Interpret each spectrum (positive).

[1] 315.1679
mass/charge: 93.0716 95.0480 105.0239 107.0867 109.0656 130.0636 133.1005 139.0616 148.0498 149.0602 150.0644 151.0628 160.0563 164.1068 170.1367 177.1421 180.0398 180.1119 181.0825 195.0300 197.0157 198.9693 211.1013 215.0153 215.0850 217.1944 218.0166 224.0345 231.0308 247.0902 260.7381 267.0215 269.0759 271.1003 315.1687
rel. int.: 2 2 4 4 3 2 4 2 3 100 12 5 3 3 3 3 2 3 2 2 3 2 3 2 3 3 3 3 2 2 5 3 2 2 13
assignment: - - - - - - - - - [C9H9O2+] - - - - - - - - - - - - - - - - - - - - - - - - [C18H23N2O3+ precursor]
Likely formula C18H22N2O3 ([M+H]+, ion C18H23N2O3+). This scan alone may not settle the call. Observed at 2.5 min.

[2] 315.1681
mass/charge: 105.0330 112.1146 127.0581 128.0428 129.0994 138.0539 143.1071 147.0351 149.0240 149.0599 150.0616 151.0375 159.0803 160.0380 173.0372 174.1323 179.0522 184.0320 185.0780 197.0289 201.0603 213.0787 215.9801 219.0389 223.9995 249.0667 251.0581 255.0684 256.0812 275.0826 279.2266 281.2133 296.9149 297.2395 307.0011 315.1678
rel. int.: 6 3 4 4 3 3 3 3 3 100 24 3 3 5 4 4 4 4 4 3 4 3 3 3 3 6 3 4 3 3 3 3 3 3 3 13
assignment: [C7H5O+] - - - - - - - - [C9H9O2+] - - - - - - - - - - - - - - - - - - - - - - - - - [C18H23N2O3+ precursor]
Likely formula C18H22N2O3 ([M+H]+, ion C18H23N2O3+). This scan alone may not settle the call. Observed at 2.5 min.

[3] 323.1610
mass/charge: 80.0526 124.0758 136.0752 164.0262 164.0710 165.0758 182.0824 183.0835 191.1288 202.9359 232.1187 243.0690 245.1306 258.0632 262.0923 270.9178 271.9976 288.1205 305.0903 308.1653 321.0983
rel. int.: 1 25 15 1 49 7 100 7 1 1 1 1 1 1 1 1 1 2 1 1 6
assignment: - [C7H10NO+] [C8H10NO+] - [C9H10NO2+] - [C9H12NO3+] - - - - - - - - - - - - - -
Tentative composition C16H23N2O5+. Observed at 2.6 min.

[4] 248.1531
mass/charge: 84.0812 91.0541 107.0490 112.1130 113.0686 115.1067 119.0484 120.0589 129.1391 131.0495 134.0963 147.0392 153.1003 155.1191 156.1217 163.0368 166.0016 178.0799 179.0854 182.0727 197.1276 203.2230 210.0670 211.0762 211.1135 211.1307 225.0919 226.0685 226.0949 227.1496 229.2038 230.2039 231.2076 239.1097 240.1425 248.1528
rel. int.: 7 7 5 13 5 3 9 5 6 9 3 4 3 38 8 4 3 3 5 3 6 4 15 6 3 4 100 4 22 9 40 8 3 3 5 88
By mass alone: 155.1191 C8H15N2O+, 129.1391 C7H17N2+, 112.1130 C7H14N+, 84.0812 C5H10N+. No confident formula. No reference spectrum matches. Observed at 2.3 min.

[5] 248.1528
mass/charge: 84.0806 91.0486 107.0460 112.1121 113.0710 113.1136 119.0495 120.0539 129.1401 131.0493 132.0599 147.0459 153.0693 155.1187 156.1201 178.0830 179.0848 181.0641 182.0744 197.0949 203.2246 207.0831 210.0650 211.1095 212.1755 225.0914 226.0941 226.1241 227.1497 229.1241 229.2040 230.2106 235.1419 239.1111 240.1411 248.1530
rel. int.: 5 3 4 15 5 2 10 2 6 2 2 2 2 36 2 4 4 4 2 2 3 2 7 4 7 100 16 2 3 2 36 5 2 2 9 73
By mass alone: 155.1187 C8H15N2O+, 112.1121 C7H14N+. No confident formula. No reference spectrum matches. Observed at 2.3 min.

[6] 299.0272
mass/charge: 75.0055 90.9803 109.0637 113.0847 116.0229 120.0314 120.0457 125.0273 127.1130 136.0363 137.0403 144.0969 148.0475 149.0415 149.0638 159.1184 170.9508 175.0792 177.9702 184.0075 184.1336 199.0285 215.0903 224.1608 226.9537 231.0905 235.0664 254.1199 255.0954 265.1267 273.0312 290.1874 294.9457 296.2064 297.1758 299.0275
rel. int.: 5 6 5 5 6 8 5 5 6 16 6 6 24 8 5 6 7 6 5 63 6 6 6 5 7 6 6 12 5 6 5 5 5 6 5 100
assignment: - - - - - - [C7H6NO+] - - - - - - - - - - - - [C7H6NO3S+] - [C6H7N4O2S+ loss of C4H4OS] - - - - [C10H11N4OS+ loss of O2S] - - - - - - - - [C10H11N4O3S2+ precursor]
Likely formula C10H10N4O3S2 ([M+H]+, ion C10H11N4O3S2+). Likely class: Benzene and substituted derivatives. Observed at 2.5 min.
Structure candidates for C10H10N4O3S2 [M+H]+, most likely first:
Cc1nnc(NS(=O)(=O)c2ccc(NC=O)cc2)s1 (in silico), p=11%
4-[(5-methyl-1,3,4-thiadiazol-2-yl)sulfamoyl]benzamide, Cc1nnc(NS(=O)(=O)c2ccc(C(N)=O)cc2)s1, p=4%
something else, p=85%

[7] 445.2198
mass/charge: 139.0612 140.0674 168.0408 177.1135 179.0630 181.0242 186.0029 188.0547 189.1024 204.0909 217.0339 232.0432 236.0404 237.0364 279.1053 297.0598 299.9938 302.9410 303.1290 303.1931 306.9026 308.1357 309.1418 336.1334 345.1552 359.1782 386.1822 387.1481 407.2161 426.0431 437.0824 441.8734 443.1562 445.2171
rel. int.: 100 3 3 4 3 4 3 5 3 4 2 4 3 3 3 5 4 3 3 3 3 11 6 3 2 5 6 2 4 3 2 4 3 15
No confident formula. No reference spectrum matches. Observed at 2.4 min.

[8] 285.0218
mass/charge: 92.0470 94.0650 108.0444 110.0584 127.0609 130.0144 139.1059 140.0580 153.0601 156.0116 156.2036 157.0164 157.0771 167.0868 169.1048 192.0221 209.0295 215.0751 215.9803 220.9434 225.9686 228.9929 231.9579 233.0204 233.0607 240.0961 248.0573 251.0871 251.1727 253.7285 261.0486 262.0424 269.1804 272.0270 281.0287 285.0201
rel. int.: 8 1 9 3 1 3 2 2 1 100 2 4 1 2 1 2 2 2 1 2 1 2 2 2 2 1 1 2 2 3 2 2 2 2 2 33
assignment: - - [C6H6NO+] - - - - - - [C6H6NO2S+] - - - - - - - - - - - - - - - - - - - - - - - - - [C10H10ClN4O2S+ precursor]
[M+H]+ of C10H9ClN4O2S; best candidate, uncertain: Sulfachloropyridazine, Nc1ccc(S(=O)(=O)Nc2ccc(Cl)nn2)cc1. Likely class: Benzene and substituted derivatives. This scan alone may not settle the call. Observed at 2.6 min.
Structure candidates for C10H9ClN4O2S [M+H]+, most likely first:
Sulfachloropyridazine, Nc1ccc(S(=O)(=O)Nc2ccc(Cl)nn2)cc1, p=52%
Sulfaclozine, Nc1ccc(S(=O)(=O)Nc2cncc(Cl)n2)cc1, p=26%
something else, p=22%

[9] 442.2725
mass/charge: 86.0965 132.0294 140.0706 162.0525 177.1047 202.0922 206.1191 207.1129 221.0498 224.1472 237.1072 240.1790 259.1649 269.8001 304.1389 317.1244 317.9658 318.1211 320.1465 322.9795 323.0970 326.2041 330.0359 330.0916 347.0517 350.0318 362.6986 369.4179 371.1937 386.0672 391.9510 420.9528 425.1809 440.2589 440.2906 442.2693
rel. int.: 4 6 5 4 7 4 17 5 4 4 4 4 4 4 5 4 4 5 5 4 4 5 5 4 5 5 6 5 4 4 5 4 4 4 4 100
Tentative composition C25H36N3O4+. This scan alone may not settle the call. Observed at 2.6 min.

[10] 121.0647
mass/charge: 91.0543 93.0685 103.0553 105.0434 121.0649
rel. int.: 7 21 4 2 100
Tentative composition C8H9O+. This scan alone may not settle the call. Observed at 2.4 min.

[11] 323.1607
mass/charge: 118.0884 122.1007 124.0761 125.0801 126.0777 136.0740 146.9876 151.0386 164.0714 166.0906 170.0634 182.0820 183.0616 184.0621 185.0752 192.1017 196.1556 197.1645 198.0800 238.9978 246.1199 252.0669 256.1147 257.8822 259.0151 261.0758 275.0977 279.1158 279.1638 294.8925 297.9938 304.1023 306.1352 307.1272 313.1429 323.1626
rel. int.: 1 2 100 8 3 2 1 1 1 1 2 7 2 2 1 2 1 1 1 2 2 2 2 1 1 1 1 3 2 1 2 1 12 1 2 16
assignment: - - [C7H10NO+] - - - - - - - - [C9H12NO3+] - - - - - - - - - - - - - - - - - - - - [C16H20NO5+ loss of NH3] - - [C16H23N2O5+ precursor]
Tentative composition C16H23N2O5+. Observed at 2.4 min.

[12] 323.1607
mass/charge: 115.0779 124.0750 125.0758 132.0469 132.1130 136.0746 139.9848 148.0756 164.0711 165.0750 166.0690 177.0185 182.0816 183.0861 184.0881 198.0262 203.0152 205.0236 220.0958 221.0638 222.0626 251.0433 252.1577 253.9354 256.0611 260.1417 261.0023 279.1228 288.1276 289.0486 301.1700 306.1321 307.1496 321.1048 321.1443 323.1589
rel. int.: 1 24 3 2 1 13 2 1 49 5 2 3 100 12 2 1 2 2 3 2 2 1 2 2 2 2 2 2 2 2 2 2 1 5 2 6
assignment: - [C7H10NO+] - - - [C8H10NO+] - - [C9H10NO2+] - - - [C9H12NO3+] - - - - - - - - - - - - - - - - - - - - - - [C16H23N2O5+ precursor]
Tentative composition C16H23N2O5+. Observed at 2.6 min.

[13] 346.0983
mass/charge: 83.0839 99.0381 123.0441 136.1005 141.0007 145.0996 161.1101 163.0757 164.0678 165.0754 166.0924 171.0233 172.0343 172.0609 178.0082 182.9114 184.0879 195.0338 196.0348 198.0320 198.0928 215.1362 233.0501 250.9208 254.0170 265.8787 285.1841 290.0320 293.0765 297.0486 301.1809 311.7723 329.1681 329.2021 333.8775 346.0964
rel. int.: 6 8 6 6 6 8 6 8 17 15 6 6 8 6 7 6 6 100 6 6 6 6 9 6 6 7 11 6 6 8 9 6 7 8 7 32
No confident formula. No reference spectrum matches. Observed at 2.6 min.

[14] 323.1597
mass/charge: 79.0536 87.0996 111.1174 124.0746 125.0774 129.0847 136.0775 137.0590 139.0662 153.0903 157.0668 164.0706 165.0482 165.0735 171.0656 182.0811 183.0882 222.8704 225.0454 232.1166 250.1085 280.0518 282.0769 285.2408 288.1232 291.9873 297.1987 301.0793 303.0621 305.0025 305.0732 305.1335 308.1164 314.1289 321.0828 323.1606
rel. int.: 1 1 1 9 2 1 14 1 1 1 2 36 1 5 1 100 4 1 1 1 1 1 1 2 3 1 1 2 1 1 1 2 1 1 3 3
assignment: - - - [C7H10NO+] - - - - - - - [C9H10NO2+] - - - [C9H12NO3+] - - - - - - - - - - - - - - - - - - - [C16H23N2O5+ precursor]
Tentative composition C16H23N2O5+. Observed at 2.6 min.

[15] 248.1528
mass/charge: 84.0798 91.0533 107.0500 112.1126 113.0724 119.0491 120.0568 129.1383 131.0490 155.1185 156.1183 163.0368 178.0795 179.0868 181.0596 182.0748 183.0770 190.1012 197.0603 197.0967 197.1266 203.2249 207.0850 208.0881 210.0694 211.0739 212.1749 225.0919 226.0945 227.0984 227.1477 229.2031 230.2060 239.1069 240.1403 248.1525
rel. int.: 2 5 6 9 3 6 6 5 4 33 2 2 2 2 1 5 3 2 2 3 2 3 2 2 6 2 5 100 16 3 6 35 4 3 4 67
By mass alone: 112.1126 C7H14N+. No confident formula. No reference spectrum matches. Observed at 2.3 min.

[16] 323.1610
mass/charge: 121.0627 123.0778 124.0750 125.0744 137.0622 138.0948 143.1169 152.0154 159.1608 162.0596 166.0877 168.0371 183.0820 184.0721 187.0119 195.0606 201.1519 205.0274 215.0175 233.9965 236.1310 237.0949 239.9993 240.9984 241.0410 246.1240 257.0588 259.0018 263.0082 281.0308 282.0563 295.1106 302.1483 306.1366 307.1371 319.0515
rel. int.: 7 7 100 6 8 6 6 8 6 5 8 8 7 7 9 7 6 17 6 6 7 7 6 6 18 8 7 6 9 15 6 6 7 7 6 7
assignment: - - [C7H10NO+] - - - [C7H15N2O+] - - - [C9H12NO2+] - [C13H11O+] - - - - - - - - - - - - - - - - - - - - - - -
Tentative composition C16H23N2O5+. This scan alone may not settle the call. Observed at 2.4 min.

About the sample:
Species: Homo sapiens
Mass spectrometer: impact
Sample: time: day 24; material: feces; method: C18 reverse phase, ESI positive, Maxis Impact HD; clinical group: healthy; extract: ethanol-water (9:1)
Data set: Malawi Legume Study
Tags: Stool, metabolomics
Accession: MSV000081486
